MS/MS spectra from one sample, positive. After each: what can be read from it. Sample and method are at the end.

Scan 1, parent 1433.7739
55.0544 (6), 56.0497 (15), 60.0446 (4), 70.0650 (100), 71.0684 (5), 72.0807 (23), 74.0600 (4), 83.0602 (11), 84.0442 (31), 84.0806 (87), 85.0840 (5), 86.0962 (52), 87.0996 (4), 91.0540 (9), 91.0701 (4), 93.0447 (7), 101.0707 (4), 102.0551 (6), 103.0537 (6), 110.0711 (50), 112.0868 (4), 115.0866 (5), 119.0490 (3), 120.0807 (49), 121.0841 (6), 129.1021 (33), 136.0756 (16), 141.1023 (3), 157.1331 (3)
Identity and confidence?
By mass alone: 136.0756 C8H10NO+, 129.1021 C6H13N2O+, 120.0807 C8H10N+, 110.0711 C5H8N3+, 103.0537 C8H7+, 102.0551 C4H8NO2+, 93.0447 C5H5N2+, 91.0540 C7H7+, 86.0962 C5H12N+, 84.0806 C5H10N+, 84.0442 C4H6NO+, 83.0602 C4H7N2+, 72.0807 C4H10N+, 70.0650 C4H8N+, 56.0497 C3H6N+, 55.0544 C4H7+. Often a marker: 136.0756 (tyrosine immonium), 120.0807 (phenylalanine immonium), 110.0711 (histidine immonium); isomers are possible. RT = 5.4 min

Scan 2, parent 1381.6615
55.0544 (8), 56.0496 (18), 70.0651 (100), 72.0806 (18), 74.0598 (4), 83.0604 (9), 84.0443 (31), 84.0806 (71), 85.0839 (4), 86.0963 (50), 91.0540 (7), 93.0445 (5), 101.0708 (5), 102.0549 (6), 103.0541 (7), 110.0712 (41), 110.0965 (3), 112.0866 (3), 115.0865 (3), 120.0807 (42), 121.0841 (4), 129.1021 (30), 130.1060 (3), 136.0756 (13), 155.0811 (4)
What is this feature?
By mass alone: 136.0756 C8H10NO+, 129.1021 C6H13N2O+, 120.0807 C8H10N+, 110.0712 C5H8N3+, 103.0541 C8H7+, 102.0549 C4H8NO2+, 101.0708 C4H9N2O+, 93.0445 C5H5N2+, 91.0540 C7H7+, 86.0963 C5H12N+, 84.0806 C5H10N+, 84.0443 C4H6NO+, 83.0604 C4H7N2+, 72.0806 C4H10N+, 70.0651 C4H8N+, 56.0496 C3H6N+, 55.0544 C4H7+. Often a marker: 120.0807 (phenylalanine immonium), 110.0712 (histidine immonium), 86.0963 (leucine or isoleucine immonium); isomers are possible. RT = 5.4 min

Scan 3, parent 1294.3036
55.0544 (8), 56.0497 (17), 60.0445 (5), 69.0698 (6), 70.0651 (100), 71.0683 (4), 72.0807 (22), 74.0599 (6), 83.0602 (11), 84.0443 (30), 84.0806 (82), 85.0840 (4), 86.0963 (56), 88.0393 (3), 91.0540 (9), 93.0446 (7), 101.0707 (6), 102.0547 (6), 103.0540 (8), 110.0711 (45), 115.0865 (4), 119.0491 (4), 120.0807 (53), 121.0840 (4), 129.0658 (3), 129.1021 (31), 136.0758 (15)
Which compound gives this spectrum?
By mass alone: 136.0758 C8H10NO+, 129.1021 C6H13N2O+, 120.0807 C8H10N+, 110.0711 C5H8N3+, 103.0540 C8H7+, 102.0547 C4H8NO2+, 101.0707 C4H9N2O+, 93.0446 C5H5N2+, 91.0540 C7H7+, 86.0963 C5H12N+, 84.0806 C5H10N+, 84.0443 C4H6NO+, 83.0602 C4H7N2+, 74.0599 C3H8NO+, 72.0807 C4H10N+, 70.0651 C4H8N+, 69.0698 C5H9+, 56.0497 C3H6N+, 55.0544 C4H7+. Often a marker: 136.0758 (tyrosine immonium), 120.0807 (phenylalanine immonium), 110.0711 (histidine immonium); isomers are possible. RT = 5.4 min

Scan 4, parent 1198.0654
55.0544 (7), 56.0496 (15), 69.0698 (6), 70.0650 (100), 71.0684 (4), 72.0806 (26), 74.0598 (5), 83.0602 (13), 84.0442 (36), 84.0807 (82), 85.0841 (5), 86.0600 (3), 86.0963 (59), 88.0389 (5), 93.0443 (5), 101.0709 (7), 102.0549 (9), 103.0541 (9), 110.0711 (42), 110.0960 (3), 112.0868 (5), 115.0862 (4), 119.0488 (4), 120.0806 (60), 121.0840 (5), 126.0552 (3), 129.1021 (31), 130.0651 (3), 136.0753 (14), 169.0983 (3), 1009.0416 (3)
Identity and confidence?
By mass alone: 136.0753 C8H10NO+, 129.1021 C6H13N2O+, 120.0806 C8H10N+, 112.0868 C5H10N3+, 110.0711 C5H8N3+, 103.0541 C8H7+, 102.0549 C4H8NO2+, 101.0709 C4H9N2O+, 93.0443 C5H5N2+, 86.0963 C5H12N+, 84.0807 C5H10N+, 84.0442 C4H6NO+, 83.0602 C4H7N2+, 74.0598 C3H8NO+, 72.0806 C4H10N+, 70.0650 C4H8N+, 69.0698 C5H9+, 56.0496 C3H6N+, 55.0544 C4H7+. Often a marker: 120.0806 (phenylalanine immonium), 110.0711 (histidine immonium), 86.0963 (leucine or isoleucine immonium); isomers are possible. RT = 5.4 min

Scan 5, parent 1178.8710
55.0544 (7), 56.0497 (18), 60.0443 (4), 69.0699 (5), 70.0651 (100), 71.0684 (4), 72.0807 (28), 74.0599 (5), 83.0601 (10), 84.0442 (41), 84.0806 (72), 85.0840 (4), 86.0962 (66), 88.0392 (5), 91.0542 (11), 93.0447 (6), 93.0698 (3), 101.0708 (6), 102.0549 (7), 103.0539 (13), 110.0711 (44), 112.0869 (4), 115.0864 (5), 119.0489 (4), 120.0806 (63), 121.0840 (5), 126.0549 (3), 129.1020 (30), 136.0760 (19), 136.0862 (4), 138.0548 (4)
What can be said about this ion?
By mass alone: 136.0760 C8H10NO+, 129.1020 C6H13N2O+, 120.0806 C8H10N+, 115.0864 C5H11N2O+, 110.0711 C5H8N3+, 103.0539 C8H7+, 102.0549 C4H8NO2+, 101.0708 C4H9N2O+, 93.0447 C5H5N2+, 91.0542 C7H7+, 86.0962 C5H12N+, 84.0806 C5H10N+, 84.0442 C4H6NO+, 83.0601 C4H7N2+, 74.0599 C3H8NO+, 72.0807 C4H10N+, 70.0651 C4H8N+, 69.0699 C5H9+, 56.0497 C3H6N+, 55.0544 C4H7+. Often a marker: 136.0760 (tyrosine immonium), 120.0806 (phenylalanine immonium), 110.0711 (histidine immonium); isomers are possible. RT = 5.4 min

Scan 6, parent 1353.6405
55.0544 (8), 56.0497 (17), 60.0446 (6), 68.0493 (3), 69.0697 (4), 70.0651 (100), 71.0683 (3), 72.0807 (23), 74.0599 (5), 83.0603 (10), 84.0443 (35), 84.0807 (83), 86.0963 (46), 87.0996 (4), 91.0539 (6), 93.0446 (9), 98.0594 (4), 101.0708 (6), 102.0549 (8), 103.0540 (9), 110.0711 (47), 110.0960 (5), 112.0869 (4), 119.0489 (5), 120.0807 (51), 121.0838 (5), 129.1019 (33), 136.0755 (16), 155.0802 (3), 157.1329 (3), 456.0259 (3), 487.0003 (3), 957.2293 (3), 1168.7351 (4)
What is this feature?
By mass alone: 136.0755 C8H10NO+, 129.1019 C6H13N2O+, 120.0807 C8H10N+, 110.0711 C5H8N3+, 103.0540 C8H7+, 102.0549 C4H8NO2+, 101.0708 C4H9N2O+, 93.0446 C5H5N2+, 91.0539 C7H7+, 86.0963 C5H12N+, 84.0807 C5H10N+, 84.0443 C4H6NO+, 83.0603 C4H7N2+, 74.0599 C3H8NO+, 72.0807 C4H10N+, 70.0651 C4H8N+, 60.0446 C2H6NO+, 56.0497 C3H6N+, 55.0544 C4H7+. Often a marker: 136.0755 (tyrosine immonium), 120.0807 (phenylalanine immonium), 110.0711 (histidine immonium); isomers are possible. RT = 5.4 min

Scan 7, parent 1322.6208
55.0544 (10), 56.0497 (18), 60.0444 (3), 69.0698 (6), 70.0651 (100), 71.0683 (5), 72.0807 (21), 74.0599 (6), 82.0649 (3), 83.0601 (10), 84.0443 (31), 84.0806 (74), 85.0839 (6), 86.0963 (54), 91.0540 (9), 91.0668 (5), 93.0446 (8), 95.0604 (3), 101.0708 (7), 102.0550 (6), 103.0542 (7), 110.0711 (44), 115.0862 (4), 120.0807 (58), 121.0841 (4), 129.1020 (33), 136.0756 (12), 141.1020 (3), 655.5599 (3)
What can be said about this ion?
By mass alone: 136.0756 C8H10NO+, 129.1020 C6H13N2O+, 120.0807 C8H10N+, 110.0711 C5H8N3+, 103.0542 C8H7+, 102.0550 C4H8NO2+, 101.0708 C4H9N2O+, 93.0446 C5H5N2+, 91.0540 C7H7+, 86.0963 C5H12N+, 84.0806 C5H10N+, 84.0443 C4H6NO+, 83.0601 C4H7N2+, 74.0599 C3H8NO+, 72.0807 C4H10N+, 70.0651 C4H8N+, 69.0698 C5H9+, 56.0497 C3H6N+, 55.0544 C4H7+. Often a marker: 120.0807 (phenylalanine immonium), 110.0711 (histidine immonium), 86.0963 (leucine or isoleucine immonium); isomers are possible. RT = 5.4 min

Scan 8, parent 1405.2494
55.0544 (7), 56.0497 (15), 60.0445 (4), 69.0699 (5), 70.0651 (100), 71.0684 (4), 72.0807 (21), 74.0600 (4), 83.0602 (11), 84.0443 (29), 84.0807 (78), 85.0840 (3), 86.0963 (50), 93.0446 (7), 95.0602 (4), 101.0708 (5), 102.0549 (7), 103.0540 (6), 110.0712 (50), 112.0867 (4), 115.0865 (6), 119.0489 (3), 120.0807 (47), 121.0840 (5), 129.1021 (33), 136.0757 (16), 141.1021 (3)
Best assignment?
By mass alone: 136.0757 C8H10NO+, 129.1021 C6H13N2O+, 120.0807 C8H10N+, 115.0865 C5H11N2O+, 110.0712 C5H8N3+, 103.0540 C8H7+, 102.0549 C4H8NO2+, 101.0708 C4H9N2O+, 93.0446 C5H5N2+, 86.0963 C5H12N+, 84.0807 C5H10N+, 84.0443 C4H6NO+, 83.0602 C4H7N2+, 72.0807 C4H10N+, 70.0651 C4H8N+, 69.0699 C5H9+, 56.0497 C3H6N+, 55.0544 C4H7+. Often a marker: 136.0757 (tyrosine immonium), 120.0807 (phenylalanine immonium), 110.0712 (histidine immonium); isomers are possible. RT = 5.5 min

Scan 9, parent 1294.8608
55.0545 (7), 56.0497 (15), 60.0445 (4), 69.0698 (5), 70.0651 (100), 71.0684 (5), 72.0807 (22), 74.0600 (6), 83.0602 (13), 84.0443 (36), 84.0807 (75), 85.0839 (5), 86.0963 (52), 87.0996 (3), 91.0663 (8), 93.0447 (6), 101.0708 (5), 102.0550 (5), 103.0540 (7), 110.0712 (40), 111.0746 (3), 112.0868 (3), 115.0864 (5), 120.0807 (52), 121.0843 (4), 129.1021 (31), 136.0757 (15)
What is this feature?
By mass alone: 136.0757 C8H10NO+, 129.1021 C6H13N2O+, 120.0807 C8H10N+, 110.0712 C5H8N3+, 103.0540 C8H7+, 102.0550 C4H8NO2+, 93.0447 C5H5N2+, 86.0963 C5H12N+, 84.0807 C5H10N+, 84.0443 C4H6NO+, 83.0602 C4H7N2+, 74.0600 C3H8NO+, 72.0807 C4H10N+, 70.0651 C4H8N+, 56.0497 C3H6N+, 55.0545 C4H7+. Often a marker: 136.0757 (tyrosine immonium), 120.0807 (phenylalanine immonium), 110.0712 (histidine immonium); isomers are possible. RT = 5.5 min

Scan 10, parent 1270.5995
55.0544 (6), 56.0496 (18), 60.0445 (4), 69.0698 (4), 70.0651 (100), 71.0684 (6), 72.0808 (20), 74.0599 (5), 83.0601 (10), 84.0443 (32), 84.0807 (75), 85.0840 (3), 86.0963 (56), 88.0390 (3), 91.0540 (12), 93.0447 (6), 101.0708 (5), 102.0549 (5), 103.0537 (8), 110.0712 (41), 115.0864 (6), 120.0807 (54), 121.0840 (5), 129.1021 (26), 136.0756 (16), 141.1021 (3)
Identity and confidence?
By mass alone: 136.0756 C8H10NO+, 129.1021 C6H13N2O+, 120.0807 C8H10N+, 115.0864 C5H11N2O+, 110.0712 C5H8N3+, 103.0537 C8H7+, 93.0447 C5H5N2+, 91.0540 C7H7+, 86.0963 C5H12N+, 84.0807 C5H10N+, 84.0443 C4H6NO+, 83.0601 C4H7N2+, 72.0808 C4H10N+, 70.0651 C4H8N+, 56.0496 C3H6N+, 55.0544 C4H7+. Often a marker: 136.0756 (tyrosine immonium), 120.0807 (phenylalanine immonium), 110.0712 (histidine immonium); isomers are possible. RT = 5.6 min

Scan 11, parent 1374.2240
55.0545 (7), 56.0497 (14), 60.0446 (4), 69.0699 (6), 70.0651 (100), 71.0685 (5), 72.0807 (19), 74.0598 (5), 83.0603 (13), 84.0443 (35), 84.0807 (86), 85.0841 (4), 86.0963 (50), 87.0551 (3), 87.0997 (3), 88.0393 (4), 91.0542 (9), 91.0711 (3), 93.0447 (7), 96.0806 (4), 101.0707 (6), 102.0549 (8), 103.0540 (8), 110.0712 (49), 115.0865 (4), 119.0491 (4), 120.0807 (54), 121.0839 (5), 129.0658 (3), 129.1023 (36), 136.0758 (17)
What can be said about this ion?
By mass alone: 136.0758 C8H10NO+, 129.1023 C6H13N2O+, 120.0807 C8H10N+, 110.0712 C5H8N3+, 103.0540 C8H7+, 102.0549 C4H8NO2+, 101.0707 C4H9N2O+, 93.0447 C5H5N2+, 91.0542 C7H7+, 86.0963 C5H12N+, 84.0807 C5H10N+, 84.0443 C4H6NO+, 83.0603 C4H7N2+, 72.0807 C4H10N+, 70.0651 C4H8N+, 69.0699 C5H9+, 56.0497 C3H6N+, 55.0545 C4H7+. Often a marker: 136.0758 (tyrosine immonium), 120.0807 (phenylalanine immonium), 110.0712 (histidine immonium); isomers are possible. RT = 5.6 min

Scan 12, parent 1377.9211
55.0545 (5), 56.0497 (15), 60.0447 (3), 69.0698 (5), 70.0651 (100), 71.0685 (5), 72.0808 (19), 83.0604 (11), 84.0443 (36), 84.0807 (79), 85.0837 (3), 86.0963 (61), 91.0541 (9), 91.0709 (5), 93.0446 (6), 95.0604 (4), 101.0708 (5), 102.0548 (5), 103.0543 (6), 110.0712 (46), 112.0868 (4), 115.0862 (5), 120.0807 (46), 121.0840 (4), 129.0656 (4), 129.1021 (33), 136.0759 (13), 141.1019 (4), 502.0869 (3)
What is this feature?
By mass alone: 136.0759 C8H10NO+, 129.1021 C6H13N2O+, 120.0807 C8H10N+, 110.0712 C5H8N3+, 103.0543 C8H7+, 102.0548 C4H8NO2+, 101.0708 C4H9N2O+, 93.0446 C5H5N2+, 91.0541 C7H7+, 86.0963 C5H12N+, 84.0807 C5H10N+, 84.0443 C4H6NO+, 83.0604 C4H7N2+, 72.0808 C4H10N+, 70.0651 C4H8N+, 56.0497 C3H6N+, 55.0545 C4H7+. Often a marker: 120.0807 (phenylalanine immonium), 110.0712 (histidine immonium), 86.0963 (leucine or isoleucine immonium); isomers are possible. RT = 5.6 min

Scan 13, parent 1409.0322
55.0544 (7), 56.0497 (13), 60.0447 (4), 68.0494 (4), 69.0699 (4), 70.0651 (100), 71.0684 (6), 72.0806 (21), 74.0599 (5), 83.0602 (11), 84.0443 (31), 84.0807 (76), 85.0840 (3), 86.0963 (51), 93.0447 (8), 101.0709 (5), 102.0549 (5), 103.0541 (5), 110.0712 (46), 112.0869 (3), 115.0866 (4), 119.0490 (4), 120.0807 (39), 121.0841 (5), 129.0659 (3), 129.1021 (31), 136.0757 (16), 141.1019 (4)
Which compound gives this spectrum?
By mass alone: 136.0757 C8H10NO+, 129.1021 C6H13N2O+, 120.0807 C8H10N+, 110.0712 C5H8N3+, 103.0541 C8H7+, 93.0447 C5H5N2+, 86.0963 C5H12N+, 84.0807 C5H10N+, 84.0443 C4H6NO+, 83.0602 C4H7N2+, 72.0806 C4H10N+, 70.0651 C4H8N+, 56.0497 C3H6N+, 55.0544 C4H7+. Often a marker: 136.0757 (tyrosine immonium), 120.0807 (phenylalanine immonium), 110.0712 (histidine immonium); isomers are possible. RT = 5.6 min

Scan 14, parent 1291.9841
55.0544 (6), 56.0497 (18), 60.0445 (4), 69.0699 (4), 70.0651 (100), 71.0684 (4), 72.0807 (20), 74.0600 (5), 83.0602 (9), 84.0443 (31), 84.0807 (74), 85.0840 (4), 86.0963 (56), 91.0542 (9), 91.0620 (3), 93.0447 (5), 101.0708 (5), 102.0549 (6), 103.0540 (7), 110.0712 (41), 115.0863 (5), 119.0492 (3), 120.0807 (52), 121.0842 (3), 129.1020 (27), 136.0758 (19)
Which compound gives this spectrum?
By mass alone: 136.0758 C8H10NO+, 129.1020 C6H13N2O+, 120.0807 C8H10N+, 115.0863 C5H11N2O+, 110.0712 C5H8N3+, 103.0540 C8H7+, 102.0549 C4H8NO2+, 93.0447 C5H5N2+, 91.0542 C7H7+, 86.0963 C5H12N+, 84.0807 C5H10N+, 84.0443 C4H6NO+, 83.0602 C4H7N2+, 72.0807 C4H10N+, 70.0651 C4H8N+, 56.0497 C3H6N+, 55.0544 C4H7+. Often a marker: 136.0758 (tyrosine immonium), 120.0807 (phenylalanine immonium), 110.0712 (histidine immonium); isomers are possible. RT = 5.6 min

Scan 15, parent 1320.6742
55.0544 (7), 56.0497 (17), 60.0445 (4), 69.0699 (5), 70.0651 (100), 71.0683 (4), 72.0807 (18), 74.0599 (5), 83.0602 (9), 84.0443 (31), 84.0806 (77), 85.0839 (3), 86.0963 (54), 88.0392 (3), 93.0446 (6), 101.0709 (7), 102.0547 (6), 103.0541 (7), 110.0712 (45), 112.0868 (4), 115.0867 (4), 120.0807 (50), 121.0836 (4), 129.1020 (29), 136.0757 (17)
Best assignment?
By mass alone: 136.0757 C8H10NO+, 129.1020 C6H13N2O+, 120.0807 C8H10N+, 110.0712 C5H8N3+, 103.0541 C8H7+, 102.0547 C4H8NO2+, 101.0709 C4H9N2O+, 93.0446 C5H5N2+, 86.0963 C5H12N+, 84.0806 C5H10N+, 84.0443 C4H6NO+, 83.0602 C4H7N2+, 72.0807 C4H10N+, 70.0651 C4H8N+, 69.0699 C5H9+, 56.0497 C3H6N+, 55.0544 C4H7+. Often a marker: 136.0757 (tyrosine immonium), 120.0807 (phenylalanine immonium), 110.0712 (histidine immonium); isomers are possible. RT = 5.6 min

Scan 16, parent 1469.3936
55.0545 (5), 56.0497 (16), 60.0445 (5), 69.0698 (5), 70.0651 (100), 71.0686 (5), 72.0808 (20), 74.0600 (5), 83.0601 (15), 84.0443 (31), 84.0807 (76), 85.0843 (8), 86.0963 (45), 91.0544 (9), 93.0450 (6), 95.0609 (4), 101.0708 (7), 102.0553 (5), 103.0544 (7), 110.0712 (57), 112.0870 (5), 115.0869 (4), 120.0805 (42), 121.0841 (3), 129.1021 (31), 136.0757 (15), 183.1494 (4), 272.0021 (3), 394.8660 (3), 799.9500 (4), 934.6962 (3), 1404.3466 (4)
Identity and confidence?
By mass alone: 136.0757 C8H10NO+, 129.1021 C6H13N2O+, 120.0805 C8H10N+, 110.0712 C5H8N3+, 103.0544 C8H7+, 102.0553 C4H8NO2+, 101.0708 C4H9N2O+, 93.0450 C5H5N2+, 91.0544 C7H7+, 86.0963 C5H12N+, 84.0807 C5H10N+, 84.0443 C4H6NO+, 83.0601 C4H7N2+, 74.0600 C3H8NO+, 72.0808 C4H10N+, 70.0651 C4H8N+, 60.0445 C2H6NO+, 56.0497 C3H6N+. Often a marker: 120.0805 (phenylalanine immonium), 110.0712 (histidine immonium), 86.0963 (leucine or isoleucine immonium); isomers are possible. RT = 5.6 min

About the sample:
Species: Mus musculus
Mass spectrometer: Q Exactive
Study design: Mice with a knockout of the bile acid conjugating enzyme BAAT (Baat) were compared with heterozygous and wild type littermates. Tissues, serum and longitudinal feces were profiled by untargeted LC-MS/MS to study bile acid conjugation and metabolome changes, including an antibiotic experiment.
Extract: 70% methanol
Material: blood serum
Data set: BAAT knockout mouse metabolome
MassIVE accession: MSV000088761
